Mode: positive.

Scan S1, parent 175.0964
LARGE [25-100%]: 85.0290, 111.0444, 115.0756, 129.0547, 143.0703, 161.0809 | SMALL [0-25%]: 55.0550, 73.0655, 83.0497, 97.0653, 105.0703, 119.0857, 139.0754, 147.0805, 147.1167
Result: [M+H]+ of C8H14O4, probably Dimethyl adipate, COC(=O)CCCCC(=O)OC. RT = 5.7 min.
Chance of each structure for C8H14O4 [M+H]+: 74% Dimethyl adipate, COC(=O)CCCCC(=O)OC; 26% other

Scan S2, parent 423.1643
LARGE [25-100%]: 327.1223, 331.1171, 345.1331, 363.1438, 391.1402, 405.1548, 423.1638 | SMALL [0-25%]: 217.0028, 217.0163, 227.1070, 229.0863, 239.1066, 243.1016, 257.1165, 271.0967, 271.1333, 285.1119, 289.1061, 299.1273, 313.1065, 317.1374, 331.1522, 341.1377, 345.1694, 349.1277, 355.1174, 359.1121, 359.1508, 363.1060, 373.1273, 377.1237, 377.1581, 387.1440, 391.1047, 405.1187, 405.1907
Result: C21H27O9+; most likely C21H26O9 as [M+H]+. No structure assigned. RT = 5.8 min

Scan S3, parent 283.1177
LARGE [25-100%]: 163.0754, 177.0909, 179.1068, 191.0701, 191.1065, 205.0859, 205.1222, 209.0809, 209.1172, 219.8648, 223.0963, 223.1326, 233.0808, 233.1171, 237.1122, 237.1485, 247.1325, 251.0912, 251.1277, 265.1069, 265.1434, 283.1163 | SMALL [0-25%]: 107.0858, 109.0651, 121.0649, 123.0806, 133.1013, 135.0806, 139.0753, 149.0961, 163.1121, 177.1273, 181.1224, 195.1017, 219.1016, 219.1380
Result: Precursor loses CH4O to 251.0912, CH2O2 to 237.1122, C2H4O2 to 223.0963, C2H2O3 to 209.1172. Low-mass fragments fit 149.0961 C10H13O+, 135.0806 C9H11O+, 109.0651 C7H9O+. RT = 5.8 min

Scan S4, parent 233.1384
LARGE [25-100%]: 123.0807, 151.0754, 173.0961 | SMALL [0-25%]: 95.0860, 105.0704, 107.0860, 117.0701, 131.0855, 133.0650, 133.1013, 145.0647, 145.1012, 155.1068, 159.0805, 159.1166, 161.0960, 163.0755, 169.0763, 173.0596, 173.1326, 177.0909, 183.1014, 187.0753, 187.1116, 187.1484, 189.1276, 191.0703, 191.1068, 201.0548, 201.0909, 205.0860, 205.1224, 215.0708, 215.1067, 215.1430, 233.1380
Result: C11H21O5+; most likely C11H20O5 as [M+H]+. No structure assigned. RT = 5.8 min

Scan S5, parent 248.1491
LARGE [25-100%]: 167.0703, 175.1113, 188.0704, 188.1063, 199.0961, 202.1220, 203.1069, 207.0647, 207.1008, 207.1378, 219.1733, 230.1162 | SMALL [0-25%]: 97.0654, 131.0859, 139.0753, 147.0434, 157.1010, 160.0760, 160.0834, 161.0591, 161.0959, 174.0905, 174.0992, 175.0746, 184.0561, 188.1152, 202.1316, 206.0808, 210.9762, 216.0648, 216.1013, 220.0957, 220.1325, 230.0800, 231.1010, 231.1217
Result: C11H22NO5+; most likely C11H18O5 as [M+NH4]+. No structure assigned. RT = 5.8 min

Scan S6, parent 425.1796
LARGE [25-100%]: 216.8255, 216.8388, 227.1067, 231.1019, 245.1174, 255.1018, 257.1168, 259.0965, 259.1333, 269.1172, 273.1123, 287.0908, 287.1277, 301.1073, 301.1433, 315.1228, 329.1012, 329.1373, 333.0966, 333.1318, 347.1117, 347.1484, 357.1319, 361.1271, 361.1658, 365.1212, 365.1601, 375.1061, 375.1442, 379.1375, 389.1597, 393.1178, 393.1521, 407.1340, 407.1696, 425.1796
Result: C21H29O9+; most likely C21H28O9 as [M+H]+. No structure assigned. RT = 5.8 min

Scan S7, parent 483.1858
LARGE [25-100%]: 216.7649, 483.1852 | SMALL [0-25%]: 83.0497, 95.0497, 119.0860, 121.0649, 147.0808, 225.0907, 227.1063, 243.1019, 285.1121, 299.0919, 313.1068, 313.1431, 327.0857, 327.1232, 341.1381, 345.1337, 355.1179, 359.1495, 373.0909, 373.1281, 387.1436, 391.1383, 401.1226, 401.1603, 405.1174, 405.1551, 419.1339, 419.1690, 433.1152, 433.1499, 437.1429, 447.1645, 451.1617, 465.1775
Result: Ion formula probably C23H31O11+. Another ion of the same compound would help confirm this. RT = 5.9 min

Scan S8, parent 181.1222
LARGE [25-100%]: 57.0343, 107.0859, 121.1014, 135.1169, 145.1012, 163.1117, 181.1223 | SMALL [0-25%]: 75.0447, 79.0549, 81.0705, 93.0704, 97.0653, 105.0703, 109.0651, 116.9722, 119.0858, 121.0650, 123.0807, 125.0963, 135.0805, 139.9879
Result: Likely Dihydroactinidiolide, CC1(C)CCCC2(C)OC(=O)C=C12 or a close isomer (C11H16O2, [M+H]+). RT = 5.9 min.
Chance of each structure for C11H16O2 [M+H]+: 40% Dihydroactinidiolide, CC1(C)CCCC2(C)OC(=O)C=C12; 60% other

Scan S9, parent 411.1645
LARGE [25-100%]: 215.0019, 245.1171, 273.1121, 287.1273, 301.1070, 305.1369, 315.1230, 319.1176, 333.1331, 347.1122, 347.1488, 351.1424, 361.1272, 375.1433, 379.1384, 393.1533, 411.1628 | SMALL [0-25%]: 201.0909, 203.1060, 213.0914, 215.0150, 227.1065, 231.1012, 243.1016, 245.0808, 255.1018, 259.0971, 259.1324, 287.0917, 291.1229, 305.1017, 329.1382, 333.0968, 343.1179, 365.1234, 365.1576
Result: Precursor loses CH4O to 379.1384, 2 H2O to 375.1433, CH2O2 + H2O to 347.1488, C6H12O6 to 231.1012. RT = 6.0 min

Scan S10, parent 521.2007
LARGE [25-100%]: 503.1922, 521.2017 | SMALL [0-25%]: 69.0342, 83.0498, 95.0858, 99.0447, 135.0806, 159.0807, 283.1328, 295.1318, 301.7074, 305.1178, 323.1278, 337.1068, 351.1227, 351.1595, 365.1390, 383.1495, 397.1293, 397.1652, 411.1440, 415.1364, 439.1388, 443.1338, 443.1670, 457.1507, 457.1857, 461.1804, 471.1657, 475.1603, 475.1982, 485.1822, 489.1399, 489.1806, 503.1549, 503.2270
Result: Ion formula probably C26H33O11+. RT = 6.0 min

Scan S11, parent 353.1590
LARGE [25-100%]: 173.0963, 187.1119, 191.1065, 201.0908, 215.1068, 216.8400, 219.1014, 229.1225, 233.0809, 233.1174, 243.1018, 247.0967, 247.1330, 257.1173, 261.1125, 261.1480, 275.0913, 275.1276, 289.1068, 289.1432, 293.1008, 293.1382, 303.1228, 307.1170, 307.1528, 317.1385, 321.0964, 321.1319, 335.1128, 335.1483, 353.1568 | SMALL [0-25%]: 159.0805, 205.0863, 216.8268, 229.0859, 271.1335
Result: Precursor loses H2O to 335.1483, 2 H2O to 317.1385, C2H4O2 to 293.1382, CH2O2 + H2O to 289.1432. Low-mass fragments fit 159.0805 C11H11O+. RT = 6.1 min

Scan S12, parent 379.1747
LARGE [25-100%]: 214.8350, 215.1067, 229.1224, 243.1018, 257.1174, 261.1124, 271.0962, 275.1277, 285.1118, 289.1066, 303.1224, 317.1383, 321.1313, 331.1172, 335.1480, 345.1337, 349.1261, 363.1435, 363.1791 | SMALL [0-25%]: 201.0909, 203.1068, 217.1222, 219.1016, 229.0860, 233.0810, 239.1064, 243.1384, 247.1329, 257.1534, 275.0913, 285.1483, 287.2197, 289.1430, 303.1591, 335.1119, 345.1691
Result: C20H27O7+; most likely C20H26O7 as [M+H]+. No structure assigned. RT = 6.1 min

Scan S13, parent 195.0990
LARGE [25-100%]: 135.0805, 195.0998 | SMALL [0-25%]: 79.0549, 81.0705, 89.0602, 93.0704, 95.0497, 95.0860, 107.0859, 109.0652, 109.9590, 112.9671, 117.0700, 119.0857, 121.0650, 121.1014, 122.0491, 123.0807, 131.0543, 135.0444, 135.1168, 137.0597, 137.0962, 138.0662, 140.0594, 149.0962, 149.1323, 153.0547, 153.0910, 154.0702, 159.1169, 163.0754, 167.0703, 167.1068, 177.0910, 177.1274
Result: Ion formula probably C9H16NaO3+. This spectrum alone may not be enough to confirm it. RT = 6.1 min

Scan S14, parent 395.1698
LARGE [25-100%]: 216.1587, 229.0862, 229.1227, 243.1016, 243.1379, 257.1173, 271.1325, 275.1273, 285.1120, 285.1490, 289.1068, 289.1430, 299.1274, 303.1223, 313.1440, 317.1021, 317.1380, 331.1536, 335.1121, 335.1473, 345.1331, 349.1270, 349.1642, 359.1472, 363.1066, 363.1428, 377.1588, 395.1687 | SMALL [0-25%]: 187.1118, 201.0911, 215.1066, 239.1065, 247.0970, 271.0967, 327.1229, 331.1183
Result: C20H27O8+; most likely C20H26O8 as [M+H]+. No structure assigned. RT = 6.2 min

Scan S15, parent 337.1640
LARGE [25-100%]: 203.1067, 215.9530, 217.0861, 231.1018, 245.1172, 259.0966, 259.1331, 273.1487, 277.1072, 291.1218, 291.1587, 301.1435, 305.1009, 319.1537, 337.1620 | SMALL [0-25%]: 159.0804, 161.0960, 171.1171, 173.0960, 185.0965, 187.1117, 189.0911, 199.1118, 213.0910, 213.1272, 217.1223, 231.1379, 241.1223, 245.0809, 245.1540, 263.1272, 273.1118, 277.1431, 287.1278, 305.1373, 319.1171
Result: Precursor loses H2O to 319.1537, 2 H2O to 301.1435, CH2O2 to 291.1587, CH2O2 + H2O to 273.1487. Low-mass fragments fit 173.0960 C12H13O+, 171.1171 C13H15+, 159.0804 C11H11O+. RT = 6.2 min

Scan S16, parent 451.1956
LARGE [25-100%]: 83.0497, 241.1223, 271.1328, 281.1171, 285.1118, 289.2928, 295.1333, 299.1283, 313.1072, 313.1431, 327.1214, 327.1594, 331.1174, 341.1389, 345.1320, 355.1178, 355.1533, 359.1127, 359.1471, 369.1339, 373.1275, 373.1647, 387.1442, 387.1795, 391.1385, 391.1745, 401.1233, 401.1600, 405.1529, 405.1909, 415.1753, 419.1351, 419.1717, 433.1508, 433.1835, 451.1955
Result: C23H31O9+; most likely C23H30O9 as [M+H]+. No structure assigned. RT = 6.3 min

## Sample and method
Source given for the study: Synechococcus and Environmental
MS platform: Q-Exactive HF
Preparation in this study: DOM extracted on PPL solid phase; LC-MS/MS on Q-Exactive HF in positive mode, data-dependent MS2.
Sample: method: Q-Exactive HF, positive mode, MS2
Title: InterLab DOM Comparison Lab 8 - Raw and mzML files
